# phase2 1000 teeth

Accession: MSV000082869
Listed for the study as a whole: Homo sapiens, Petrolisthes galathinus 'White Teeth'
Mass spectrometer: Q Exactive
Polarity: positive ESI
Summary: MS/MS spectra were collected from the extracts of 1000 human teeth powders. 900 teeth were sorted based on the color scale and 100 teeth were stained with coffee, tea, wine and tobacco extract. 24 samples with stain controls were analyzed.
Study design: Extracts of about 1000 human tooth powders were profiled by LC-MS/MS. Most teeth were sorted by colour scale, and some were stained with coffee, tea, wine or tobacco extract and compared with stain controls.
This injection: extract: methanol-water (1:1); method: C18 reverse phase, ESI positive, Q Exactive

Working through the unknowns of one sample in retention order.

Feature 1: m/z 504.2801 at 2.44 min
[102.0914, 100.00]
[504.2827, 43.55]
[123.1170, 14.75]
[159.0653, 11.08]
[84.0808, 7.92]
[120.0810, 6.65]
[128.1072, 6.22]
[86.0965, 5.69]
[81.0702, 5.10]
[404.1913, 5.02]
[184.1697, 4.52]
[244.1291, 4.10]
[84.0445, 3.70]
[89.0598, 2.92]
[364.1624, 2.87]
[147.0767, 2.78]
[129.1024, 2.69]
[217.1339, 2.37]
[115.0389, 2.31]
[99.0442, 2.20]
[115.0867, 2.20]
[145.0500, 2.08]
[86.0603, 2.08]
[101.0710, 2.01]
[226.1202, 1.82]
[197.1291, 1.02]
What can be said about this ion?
Ion formula probably C20H38N7O8+. This spectrum alone may not be enough to confirm it.

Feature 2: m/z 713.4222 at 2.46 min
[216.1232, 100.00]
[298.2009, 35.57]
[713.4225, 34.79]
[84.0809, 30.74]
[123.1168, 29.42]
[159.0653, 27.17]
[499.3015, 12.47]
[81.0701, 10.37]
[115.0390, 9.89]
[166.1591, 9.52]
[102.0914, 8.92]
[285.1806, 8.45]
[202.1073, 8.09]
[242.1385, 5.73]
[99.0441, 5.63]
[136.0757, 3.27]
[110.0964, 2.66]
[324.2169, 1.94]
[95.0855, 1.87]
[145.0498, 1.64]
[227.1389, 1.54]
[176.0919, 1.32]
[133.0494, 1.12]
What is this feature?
Ion formula probably C36H61N2O12+.

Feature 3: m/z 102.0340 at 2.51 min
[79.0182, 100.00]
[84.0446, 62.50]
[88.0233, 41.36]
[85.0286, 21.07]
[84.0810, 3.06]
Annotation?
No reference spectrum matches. No formula scored well.
